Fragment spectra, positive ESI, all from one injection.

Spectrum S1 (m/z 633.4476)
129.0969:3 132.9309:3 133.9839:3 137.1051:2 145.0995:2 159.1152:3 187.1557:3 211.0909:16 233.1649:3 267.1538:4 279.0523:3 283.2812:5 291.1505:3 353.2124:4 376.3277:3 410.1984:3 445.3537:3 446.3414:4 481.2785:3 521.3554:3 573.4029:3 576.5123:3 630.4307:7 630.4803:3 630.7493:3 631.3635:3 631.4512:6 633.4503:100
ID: Best ion formula, uncertain: C39H62NaO5+. This ion alone may not settle the call. Observed at 8.6 min.

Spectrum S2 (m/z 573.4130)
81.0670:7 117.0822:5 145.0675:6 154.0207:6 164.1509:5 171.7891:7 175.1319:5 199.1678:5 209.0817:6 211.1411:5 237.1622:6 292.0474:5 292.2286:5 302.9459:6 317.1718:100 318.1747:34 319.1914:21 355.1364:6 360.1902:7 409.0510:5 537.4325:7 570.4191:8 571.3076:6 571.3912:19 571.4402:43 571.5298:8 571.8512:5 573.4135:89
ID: Best ion formula, uncertain: C33H58NaO6+. This scan alone may not settle the call. (p = 0.78). Observed at 8.5 min.

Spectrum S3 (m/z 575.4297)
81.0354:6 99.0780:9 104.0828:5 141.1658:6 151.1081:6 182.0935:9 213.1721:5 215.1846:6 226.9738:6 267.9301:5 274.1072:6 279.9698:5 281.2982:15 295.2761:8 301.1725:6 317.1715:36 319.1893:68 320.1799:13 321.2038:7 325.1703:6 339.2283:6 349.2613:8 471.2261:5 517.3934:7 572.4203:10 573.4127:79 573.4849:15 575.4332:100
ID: Best ion formula, uncertain: C35H59O6+. Observed at 8.6 min.

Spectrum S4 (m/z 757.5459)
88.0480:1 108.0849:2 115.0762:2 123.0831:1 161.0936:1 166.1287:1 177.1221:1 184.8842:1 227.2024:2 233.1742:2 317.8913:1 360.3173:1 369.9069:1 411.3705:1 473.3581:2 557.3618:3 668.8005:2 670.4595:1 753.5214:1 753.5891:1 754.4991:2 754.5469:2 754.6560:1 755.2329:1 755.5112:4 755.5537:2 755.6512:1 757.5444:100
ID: Best ion formula, uncertain: C40H78NaO11+. This ion alone may not settle the call. Observed at 8.8 min.

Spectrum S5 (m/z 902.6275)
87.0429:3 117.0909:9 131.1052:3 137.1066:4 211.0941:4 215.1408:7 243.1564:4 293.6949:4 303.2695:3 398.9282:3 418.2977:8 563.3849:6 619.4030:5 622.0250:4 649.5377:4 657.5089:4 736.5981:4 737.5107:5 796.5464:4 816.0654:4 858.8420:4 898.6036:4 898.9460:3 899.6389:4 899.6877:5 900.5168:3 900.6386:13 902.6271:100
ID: Low-mass fragments fit 137.1066 C8H13N2+, 117.0909 C6H13O2+. No confident formula. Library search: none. Observed at 9.0 min.

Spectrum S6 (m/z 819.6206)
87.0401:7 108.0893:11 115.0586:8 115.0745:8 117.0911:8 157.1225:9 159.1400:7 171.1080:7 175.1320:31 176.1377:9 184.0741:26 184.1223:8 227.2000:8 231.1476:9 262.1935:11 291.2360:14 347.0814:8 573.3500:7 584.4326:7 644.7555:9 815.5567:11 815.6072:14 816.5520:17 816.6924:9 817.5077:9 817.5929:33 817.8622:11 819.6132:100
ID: Low-mass fragments fit 157.1225 C9H17O2+, 117.0911 C6H13O2+. No confident formula. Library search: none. Observed at 8.6 min.

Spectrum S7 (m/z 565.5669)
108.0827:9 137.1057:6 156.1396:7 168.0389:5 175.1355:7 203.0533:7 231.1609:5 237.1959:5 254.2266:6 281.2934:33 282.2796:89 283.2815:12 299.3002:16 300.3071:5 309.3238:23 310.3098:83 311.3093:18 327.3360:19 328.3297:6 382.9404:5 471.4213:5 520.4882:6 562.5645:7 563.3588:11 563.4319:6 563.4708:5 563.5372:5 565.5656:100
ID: Likely N-[2-(hexadecanoylamino)ethyl]octadecanamide, CCCCCCCCCCCCCCCCCC(=O)NCCNC(=O)CCCCCCCCCCCCCCC or a close isomer (C36H72N2O2, [M+H]+). Likely class: Fatty Acyls. This scan alone may not settle the call. (p = 0.74). Observed at 8.8 min.
Ranked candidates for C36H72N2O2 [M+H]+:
  N-[2-(hexadecanoylamino)ethyl]octadecanamide, CCCCCCCCCCCCCCCCCC(=O)NCCNC(=O)CCCCCCCCCCCCCCC: 0.74
  not listed: 0.26

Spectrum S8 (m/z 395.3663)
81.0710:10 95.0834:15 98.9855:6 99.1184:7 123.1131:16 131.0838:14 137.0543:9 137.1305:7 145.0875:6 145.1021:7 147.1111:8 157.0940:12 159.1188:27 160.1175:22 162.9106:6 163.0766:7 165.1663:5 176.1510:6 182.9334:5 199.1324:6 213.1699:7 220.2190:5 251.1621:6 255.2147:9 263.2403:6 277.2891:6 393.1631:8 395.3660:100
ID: Composition C29H47+; not identified further. This scan alone may not settle the call. Observed at 9.1 min.

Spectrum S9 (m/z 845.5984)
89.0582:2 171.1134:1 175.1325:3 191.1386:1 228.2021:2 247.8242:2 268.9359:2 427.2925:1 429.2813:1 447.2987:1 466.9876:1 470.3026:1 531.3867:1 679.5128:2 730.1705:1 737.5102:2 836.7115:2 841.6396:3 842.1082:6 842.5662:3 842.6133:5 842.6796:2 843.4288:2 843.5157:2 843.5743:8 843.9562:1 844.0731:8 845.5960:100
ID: Best ion formula, uncertain: C44H86NaO13+. This scan alone may not settle the call. Observed at 8.7 min.

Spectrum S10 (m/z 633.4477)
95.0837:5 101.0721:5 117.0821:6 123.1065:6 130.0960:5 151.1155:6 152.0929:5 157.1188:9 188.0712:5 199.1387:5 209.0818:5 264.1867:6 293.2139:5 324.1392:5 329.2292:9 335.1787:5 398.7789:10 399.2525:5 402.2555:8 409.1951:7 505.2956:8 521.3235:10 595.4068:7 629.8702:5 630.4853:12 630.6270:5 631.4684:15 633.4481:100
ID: Best ion formula, uncertain: C39H62NaO5+. This ion alone may not settle the call. Observed at 8.6 min.

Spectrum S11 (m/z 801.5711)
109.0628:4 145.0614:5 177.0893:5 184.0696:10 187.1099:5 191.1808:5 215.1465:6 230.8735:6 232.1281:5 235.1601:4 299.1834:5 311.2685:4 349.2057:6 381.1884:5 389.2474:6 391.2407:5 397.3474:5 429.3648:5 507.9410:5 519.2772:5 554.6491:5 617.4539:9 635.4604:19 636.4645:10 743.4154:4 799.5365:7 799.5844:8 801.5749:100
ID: No confident formula. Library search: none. Observed at 8.8 min.

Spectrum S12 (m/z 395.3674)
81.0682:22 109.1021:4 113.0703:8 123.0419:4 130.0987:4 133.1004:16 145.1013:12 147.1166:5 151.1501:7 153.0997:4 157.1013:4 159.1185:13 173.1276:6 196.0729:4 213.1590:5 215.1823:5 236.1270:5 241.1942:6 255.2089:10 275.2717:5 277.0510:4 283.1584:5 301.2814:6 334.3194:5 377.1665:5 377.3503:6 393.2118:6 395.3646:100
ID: Low-mass fragments fit 145.1013 C11H13+, 133.1004 C10H13+, 113.0703 C5H9N2O+. No confident formula. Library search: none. Observed at 9.1 min.

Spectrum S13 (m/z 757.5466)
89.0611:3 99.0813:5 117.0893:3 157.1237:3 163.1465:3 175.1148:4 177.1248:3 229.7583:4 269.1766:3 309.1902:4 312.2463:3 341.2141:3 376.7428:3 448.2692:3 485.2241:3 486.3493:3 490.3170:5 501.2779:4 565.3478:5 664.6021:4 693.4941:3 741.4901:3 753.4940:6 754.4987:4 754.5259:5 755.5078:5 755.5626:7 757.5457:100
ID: Best ion formula, uncertain: C40H78NaO11+. This ion alone may not settle the call. Observed at 8.8 min.

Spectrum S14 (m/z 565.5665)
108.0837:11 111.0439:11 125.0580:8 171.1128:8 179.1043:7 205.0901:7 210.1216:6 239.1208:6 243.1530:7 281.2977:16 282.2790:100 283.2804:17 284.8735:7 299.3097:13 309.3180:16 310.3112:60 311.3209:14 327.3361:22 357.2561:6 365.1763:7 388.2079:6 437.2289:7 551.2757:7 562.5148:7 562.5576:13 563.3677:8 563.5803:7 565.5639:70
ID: Main product ions: 327.3361 C20H43N2O+, 310.3112 C20H40NO+, 282.2790 C18H36NO+, 171.1128 C8H15N2O2+, 111.0439 C6H7O2+. Best ion formula, uncertain: C36H73N2O2+. (p = 0.83). Observed at 8.8 min.
Ranked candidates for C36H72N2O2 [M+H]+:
  N-[2-(hexadecanoylamino)ethyl]octadecanamide, CCCCCCCCCCCCCCCCCC(=O)NCCNC(=O)CCCCCCCCCCCCCCC: 0.31
  N-[4-(hexadecanoylamino)butyl]hexadecanamide, CCCCCCCCCCCCCCCC(=O)NCCCCNC(=O)CCCCCCCCCCCCCCC: 0.11
  not listed: 0.58

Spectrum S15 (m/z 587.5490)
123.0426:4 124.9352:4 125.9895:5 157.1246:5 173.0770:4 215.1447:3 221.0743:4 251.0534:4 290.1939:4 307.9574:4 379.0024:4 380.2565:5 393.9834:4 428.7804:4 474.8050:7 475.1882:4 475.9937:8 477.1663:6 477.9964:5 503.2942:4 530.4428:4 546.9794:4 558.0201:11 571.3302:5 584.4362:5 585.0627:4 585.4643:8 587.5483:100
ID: Best ion formula, uncertain: C36H72N2NaO2+. This ion alone may not settle the call. Observed at 8.9 min.

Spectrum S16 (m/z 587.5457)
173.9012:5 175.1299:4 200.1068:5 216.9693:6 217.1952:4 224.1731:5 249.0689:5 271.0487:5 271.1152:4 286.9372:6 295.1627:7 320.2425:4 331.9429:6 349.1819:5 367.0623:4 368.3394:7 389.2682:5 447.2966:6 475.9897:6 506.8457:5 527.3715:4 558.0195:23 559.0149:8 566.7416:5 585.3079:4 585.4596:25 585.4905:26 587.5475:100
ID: Best ion formula, uncertain: C36H72N2NaO2+. This ion alone may not settle the call. Observed at 8.9 min.

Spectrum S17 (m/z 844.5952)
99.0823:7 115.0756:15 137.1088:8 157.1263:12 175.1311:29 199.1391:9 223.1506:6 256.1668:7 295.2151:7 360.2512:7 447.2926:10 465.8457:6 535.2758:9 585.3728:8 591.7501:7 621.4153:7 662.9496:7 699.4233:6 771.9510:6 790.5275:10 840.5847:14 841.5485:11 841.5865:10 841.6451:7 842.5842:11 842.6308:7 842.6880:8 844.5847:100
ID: Low-mass fragments fit 115.0756 C6H11O2+. No confident formula. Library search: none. Observed at 8.6 min.

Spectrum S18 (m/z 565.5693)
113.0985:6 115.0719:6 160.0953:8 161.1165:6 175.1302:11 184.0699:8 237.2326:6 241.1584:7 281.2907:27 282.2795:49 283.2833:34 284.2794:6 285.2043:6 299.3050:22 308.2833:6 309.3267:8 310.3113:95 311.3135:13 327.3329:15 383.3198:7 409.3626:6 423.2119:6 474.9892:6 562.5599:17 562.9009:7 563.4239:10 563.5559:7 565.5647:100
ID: Tentatively N-[2-(hexadecanoylamino)ethyl]octadecanamide, CCCCCCCCCCCCCCCCCC(=O)NCCNC(=O)CCCCCCCCCCCCCCC or a related isomer (C36H72N2O2, [M+H]+). This scan alone may not settle the call. (p = 0.59). Observed at 8.8 min.
Ranked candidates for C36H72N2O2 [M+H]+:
  N-[2-(hexadecanoylamino)ethyl]octadecanamide, CCCCCCCCCCCCCCCCCC(=O)NCCNC(=O)CCCCCCCCCCCCCCC: 0.59
  not listed: 0.41

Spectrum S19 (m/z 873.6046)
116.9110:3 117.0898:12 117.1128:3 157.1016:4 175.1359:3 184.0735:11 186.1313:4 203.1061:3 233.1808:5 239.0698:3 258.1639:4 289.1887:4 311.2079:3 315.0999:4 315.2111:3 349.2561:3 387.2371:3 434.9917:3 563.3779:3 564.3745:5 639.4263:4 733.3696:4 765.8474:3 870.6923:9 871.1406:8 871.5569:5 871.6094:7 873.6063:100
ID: Low-mass fragments fit 157.1016 C12H13+, 117.1128 C4H13N4+. No confident formula. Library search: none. Observed at 8.8 min.
